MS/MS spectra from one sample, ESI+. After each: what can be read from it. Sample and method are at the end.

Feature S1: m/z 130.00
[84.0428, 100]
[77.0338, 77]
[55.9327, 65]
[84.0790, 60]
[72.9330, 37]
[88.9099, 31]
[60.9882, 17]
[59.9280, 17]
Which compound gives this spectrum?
Likely inorganic or metal-containing ion. A better scan would help confirm this. (p = 0.78). tR 473 s.

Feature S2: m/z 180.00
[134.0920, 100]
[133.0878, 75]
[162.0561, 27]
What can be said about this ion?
Likely inorganic or metal-containing ion. A better scan would help confirm this. (p = 0.78). tR 473 s.

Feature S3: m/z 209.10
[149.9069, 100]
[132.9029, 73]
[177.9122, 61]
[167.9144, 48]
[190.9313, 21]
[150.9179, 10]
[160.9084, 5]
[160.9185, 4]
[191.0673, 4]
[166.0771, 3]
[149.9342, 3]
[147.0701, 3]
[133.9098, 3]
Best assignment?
Likely inorganic or metal-containing ion. (p = 0.80) The spectrum may be mixed. tR 474 s.

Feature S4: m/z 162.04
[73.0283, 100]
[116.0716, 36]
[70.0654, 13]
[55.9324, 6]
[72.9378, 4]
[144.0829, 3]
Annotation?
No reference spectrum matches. No formula scored well. Fragments with one fitting formula: 73.0283 C3H5O2+. tR 474 s.

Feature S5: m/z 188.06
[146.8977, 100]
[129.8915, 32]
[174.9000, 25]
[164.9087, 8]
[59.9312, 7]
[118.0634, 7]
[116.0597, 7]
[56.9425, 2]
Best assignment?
Likely inorganic or metal-containing ion. (p = 0.80). tR 474 s.

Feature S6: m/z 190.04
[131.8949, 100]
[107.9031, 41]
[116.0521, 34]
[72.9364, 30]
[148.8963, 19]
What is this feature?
Likely inorganic or metal-containing ion. A better scan would help confirm this. (p = 0.78). tR 474 s.

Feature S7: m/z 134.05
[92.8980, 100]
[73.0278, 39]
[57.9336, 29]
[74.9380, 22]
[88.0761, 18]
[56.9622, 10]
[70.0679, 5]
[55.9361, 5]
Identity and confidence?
Likely inorganic or metal-containing ion. A better scan would help confirm this. (p = 0.78). tR 475 s.

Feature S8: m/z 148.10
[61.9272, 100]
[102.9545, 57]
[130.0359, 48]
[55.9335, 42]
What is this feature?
Likely inorganic or metal-containing ion. A better scan would help confirm this. (p = 0.78). tR 475 s.

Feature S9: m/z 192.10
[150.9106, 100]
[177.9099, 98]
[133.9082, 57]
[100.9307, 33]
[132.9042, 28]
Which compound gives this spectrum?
Likely inorganic or metal-containing ion. A better scan would help confirm this. (p = 0.78). tR 475 s.

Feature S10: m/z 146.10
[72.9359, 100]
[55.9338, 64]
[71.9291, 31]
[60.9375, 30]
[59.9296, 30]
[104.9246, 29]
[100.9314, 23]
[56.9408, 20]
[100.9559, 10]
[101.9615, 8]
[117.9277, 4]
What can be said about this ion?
Likely inorganic or metal-containing ion. (p = 0.80). tR 475 s.

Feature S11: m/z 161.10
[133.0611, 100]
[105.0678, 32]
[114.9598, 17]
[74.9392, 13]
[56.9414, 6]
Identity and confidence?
Likely inorganic or metal-containing ion. A better scan would help confirm this. (p = 0.78). tR 475 s.

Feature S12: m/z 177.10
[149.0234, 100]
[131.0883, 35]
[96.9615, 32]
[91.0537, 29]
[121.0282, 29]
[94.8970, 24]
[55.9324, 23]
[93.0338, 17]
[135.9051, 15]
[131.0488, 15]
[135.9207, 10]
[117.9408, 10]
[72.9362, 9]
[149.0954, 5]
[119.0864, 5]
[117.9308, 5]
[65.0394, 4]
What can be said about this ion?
Likely inorganic or metal-containing ion. A better scan would help confirm this. (p = 0.78). tR 475 s.

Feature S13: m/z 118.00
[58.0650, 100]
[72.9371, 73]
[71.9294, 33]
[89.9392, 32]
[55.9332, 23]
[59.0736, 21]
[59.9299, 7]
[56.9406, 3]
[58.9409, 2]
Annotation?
Likely inorganic or metal-containing ion. (p = 0.80). tR 476 s.

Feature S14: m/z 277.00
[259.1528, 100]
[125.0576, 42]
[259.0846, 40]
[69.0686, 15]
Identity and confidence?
Likely inorganic or metal-containing ion. A better scan would help confirm this. (p = 0.78). tR 476 s.

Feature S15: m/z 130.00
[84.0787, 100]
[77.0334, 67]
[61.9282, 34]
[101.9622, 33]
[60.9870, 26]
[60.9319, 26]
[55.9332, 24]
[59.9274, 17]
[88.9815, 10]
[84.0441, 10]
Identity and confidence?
Likely inorganic or metal-containing ion. A better scan would help confirm this. (p = 0.78). tR 476 s.

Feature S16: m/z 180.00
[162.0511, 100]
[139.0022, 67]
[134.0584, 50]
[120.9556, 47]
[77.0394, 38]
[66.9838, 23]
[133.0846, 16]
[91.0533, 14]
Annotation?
Likely inorganic or metal-containing ion. A better scan would help confirm this. (p = 0.78). tR 476 s.

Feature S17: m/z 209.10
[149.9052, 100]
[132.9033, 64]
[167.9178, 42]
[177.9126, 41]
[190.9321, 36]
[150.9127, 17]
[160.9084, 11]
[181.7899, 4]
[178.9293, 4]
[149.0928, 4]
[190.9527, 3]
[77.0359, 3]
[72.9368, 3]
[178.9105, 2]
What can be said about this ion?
Likely inorganic or metal-containing ion. (p = 0.80). tR 476 s.

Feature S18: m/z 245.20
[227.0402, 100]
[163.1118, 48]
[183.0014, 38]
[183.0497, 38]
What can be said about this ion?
Likely inorganic or metal-containing ion. A better scan would help confirm this. (p = 0.78). tR 476 s.

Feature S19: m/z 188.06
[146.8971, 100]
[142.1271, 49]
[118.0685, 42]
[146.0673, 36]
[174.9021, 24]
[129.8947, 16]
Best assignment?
Likely inorganic or metal-containing ion. A better scan would help confirm this. (p = 0.78). tR 477 s.

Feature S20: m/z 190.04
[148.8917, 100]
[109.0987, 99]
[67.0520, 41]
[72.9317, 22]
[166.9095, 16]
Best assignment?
Likely inorganic or metal-containing ion. A better scan would help confirm this. (p = 0.78). tR 477 s.

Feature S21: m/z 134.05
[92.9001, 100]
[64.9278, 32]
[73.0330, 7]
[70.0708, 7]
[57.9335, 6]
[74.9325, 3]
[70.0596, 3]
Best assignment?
Likely inorganic or metal-containing ion. (p = 0.80). tR 477 s.

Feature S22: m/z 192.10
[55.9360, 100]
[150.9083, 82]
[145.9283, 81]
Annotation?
Likely inorganic or metal-containing ion. A better scan would help confirm this. (p = 0.78). tR 477 s.

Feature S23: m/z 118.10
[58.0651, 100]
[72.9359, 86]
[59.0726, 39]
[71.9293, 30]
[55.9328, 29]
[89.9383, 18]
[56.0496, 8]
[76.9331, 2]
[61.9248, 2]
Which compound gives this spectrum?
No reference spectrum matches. No formula scored well. tR 478 s.

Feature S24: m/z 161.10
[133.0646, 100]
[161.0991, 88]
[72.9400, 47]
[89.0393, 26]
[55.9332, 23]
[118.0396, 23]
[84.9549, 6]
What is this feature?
Likely inorganic or metal-containing ion. A better scan would help confirm this. (p = 0.78). tR 478 s.

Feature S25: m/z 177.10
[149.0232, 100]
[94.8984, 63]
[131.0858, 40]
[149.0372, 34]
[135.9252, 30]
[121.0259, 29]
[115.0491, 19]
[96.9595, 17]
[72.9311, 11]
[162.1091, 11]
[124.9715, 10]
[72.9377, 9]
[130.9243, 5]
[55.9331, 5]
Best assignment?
Likely inorganic or metal-containing ion. A better scan would help confirm this. (p = 0.78). tR 478 s.

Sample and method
Organism: Mus musculus
Acquired on: ABI Sciex 5600 TripleTOF
Study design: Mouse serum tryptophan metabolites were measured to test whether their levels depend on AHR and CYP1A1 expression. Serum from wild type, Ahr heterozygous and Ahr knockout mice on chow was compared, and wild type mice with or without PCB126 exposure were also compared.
Run details: material: serum; treatment: none (chow diet); genotype: wild type; chromatography: Reversed phase; ACQUITY UPLC BEH C18 (100 x 2.1mm,1.7um)
Project: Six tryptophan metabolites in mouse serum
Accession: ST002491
